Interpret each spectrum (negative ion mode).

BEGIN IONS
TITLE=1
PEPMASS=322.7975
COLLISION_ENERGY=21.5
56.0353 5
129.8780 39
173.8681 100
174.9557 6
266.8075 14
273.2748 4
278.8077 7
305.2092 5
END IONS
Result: Reads as inorganic or metal-containing ion. Observed at 20.3 min.

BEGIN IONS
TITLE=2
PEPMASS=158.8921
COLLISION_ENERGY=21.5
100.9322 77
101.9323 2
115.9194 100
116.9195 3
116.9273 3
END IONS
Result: Reads as inorganic or metal-containing ion. The spectrum may be mixed. Observed at 19.7 min.

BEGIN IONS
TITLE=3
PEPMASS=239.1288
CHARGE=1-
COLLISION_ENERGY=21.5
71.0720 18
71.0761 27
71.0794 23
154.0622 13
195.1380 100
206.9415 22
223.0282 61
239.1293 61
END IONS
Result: Ion formula probably C13H19O4-. A better scan would help confirm this. The spectrum may be mixed. Observed at 21.6 min.

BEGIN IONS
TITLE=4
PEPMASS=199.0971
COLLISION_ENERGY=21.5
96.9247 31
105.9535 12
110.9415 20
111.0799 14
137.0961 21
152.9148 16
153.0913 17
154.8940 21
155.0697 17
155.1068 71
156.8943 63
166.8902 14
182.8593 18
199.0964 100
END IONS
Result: Precursor loses CO2 to 155.1068. The spectrum may be mixed. Observed at 20.9 min.

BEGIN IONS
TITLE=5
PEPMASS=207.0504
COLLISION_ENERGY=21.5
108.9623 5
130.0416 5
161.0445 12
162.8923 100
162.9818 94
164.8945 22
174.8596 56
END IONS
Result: Reads as inorganic or metal-containing ion. The spectrum may be mixed. Observed at 19.2 min.

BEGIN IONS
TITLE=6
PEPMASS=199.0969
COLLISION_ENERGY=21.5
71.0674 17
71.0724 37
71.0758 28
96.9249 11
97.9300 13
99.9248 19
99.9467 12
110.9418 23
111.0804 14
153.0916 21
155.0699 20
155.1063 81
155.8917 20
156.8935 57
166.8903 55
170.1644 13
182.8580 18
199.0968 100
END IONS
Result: Precursor loses CO2 to 155.1063. The spectrum may be mixed. Observed at 19.0 min.

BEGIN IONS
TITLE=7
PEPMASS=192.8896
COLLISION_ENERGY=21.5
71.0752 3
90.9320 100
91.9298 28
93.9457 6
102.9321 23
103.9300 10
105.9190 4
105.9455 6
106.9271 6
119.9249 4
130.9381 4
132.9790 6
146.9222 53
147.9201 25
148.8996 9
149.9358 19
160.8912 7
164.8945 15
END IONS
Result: Reads as inorganic or metal-containing ion. The spectrum may be mixed. Observed at 22.4 min.

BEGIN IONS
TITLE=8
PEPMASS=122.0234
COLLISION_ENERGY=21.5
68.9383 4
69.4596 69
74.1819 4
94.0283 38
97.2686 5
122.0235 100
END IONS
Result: Reads as inorganic or metal-containing ion. A better scan would help confirm this. Observed at 21.7 min.

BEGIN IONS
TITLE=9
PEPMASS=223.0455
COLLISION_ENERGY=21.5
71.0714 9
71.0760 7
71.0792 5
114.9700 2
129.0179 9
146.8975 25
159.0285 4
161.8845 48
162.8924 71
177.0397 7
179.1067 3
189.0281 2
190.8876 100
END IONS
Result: Reads as inorganic or metal-containing ion. The spectrum may be mixed. Observed at 22.0 min.

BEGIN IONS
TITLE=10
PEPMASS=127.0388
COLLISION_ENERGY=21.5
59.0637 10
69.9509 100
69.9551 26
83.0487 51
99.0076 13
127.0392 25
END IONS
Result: Precursor loses C2H4 to 99.0076, CO2 to 83.0487. Observed at 19.2 min.

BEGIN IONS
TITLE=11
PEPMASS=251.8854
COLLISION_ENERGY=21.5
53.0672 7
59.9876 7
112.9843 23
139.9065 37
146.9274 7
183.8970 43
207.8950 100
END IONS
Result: Reads as inorganic or metal-containing ion. Observed at 20.2 min.

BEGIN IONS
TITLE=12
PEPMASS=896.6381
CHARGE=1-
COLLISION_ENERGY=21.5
96.9584 9
183.0561 3
209.1690 3
277.1862 3
277.2172 89 C18H29O2-
367.3575 35 C24H47O2-
528.2725 4 C26H43NO8P-
558.5259 3
636.4279 7
850.5937 6
853.5474 4
896.6395 100 C50H91NO10P- (precursor)
END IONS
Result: Ion formula probably C50H91NO10P-. Observed at 21.6 min.

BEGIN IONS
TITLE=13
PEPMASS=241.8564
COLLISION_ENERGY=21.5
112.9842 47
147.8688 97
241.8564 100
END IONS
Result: Reads as inorganic or metal-containing ion. A better scan would help confirm this. Observed at 20.3 min.

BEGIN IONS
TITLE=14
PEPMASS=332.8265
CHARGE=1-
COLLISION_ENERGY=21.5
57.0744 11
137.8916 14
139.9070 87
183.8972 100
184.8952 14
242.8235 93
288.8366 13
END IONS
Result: Reads as inorganic or metal-containing ion. Observed at 22.5 min.

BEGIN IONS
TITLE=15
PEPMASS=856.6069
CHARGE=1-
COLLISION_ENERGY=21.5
70.9628 12
71.9440 4
72.9958 3
87.0206 3
279.2331 100 C18H31O2-
325.3107 28 C21H41O2-
399.1177 4
630.5857 5
668.2994 4
769.5687 7
810.6602 8
842.9141 4
856.6080 98 C47H87NO10P- (precursor)
END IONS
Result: Ion formula probably C47H87NO10P-. Observed at 19.7 min.

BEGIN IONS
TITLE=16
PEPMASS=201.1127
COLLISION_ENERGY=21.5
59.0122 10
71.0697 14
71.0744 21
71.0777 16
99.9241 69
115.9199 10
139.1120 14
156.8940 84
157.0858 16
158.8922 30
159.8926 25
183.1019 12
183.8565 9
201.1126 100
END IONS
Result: Ion formula C10H17O4-; adduct and structure open. The spectrum may be mixed. Observed at 21.2 min.

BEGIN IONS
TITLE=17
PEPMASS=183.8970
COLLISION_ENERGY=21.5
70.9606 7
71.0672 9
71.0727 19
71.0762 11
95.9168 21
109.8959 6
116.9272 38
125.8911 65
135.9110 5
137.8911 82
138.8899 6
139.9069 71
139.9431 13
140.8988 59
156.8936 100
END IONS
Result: Reads as inorganic or metal-containing ion. Observed at 20.2 min.

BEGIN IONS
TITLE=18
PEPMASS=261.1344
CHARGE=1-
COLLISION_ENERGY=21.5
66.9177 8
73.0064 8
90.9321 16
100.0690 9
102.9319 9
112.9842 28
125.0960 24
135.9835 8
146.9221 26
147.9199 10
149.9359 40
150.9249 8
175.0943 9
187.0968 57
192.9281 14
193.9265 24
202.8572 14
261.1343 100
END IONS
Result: Ion formula C12H21O6-; adduct and structure open. Observed at 22.2 min.

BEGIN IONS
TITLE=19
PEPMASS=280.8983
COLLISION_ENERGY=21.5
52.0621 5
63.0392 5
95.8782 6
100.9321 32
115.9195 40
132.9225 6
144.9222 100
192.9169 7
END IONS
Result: Reads as inorganic or metal-containing ion. Observed at 20.3 min.

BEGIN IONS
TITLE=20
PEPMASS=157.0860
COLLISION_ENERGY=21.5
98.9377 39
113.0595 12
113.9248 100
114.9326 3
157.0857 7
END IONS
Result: Reads as inorganic or metal-containing ion. The spectrum may be mixed. Observed at 22.1 min.

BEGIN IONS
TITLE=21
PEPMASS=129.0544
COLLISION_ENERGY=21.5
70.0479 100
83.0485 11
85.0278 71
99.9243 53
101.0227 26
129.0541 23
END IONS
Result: Unknown. The spectrum may be mixed. Observed at 21.3 min.

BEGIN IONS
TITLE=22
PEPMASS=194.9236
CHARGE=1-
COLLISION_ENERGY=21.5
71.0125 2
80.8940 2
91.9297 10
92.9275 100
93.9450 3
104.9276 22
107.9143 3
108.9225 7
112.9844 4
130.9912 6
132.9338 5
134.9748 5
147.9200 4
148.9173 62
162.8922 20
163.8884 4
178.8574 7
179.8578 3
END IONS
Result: Reads as inorganic or metal-containing ion. Observed at 21.7 min.

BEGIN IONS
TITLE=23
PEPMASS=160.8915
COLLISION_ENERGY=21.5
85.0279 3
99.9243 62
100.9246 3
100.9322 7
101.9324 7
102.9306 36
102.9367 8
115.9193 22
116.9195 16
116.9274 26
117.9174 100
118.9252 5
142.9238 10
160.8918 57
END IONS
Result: Reads as inorganic or metal-containing ion. The spectrum may be mixed. Observed at 19.3 min.

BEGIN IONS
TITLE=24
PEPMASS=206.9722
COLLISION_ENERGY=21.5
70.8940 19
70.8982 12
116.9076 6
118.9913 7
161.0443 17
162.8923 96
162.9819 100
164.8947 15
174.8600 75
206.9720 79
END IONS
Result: Reads as inorganic or metal-containing ion. The spectrum may be mixed. Observed at 21.7 min.

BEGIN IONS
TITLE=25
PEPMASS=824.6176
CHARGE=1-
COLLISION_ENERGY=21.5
71.0126 4
71.0723 10
71.0762 6
71.0795 4
89.0231 8
101.0227 4
119.0336 5
140.0102 4
158.9735 5
279.2328 100 C18H31O2-
365.3424 30 C24H45O2-
418.4909 3
549.6926 3
562.3878 10 C29H57NO7P-
644.5999 9 C42H78NO3-
699.6808 4
707.4251 3
824.6209 59 C47H87NO8P- (precursor)
END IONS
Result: Ion C47H87NO8P-, likely [M-H]- of C47H88NO8P; structure open. Likely class: Glycerophospholipids. A better scan would help confirm this. Observed at 21.3 min.

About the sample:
Organism or sample type: Solanum lycopersicum
MS platform: Thermo Q Exactive Plus Orbitrap
Run details: material: roots; extract: isopropanol/chloroform/methanol lipid extraction; strain: Moneymaker; method: C30 reversed phase, negative mode; treatment: control (no waterlogging); chromatography: Reversed phase; Thermo Accucore C30 (150 x 2.1mm,2.6um)
Study: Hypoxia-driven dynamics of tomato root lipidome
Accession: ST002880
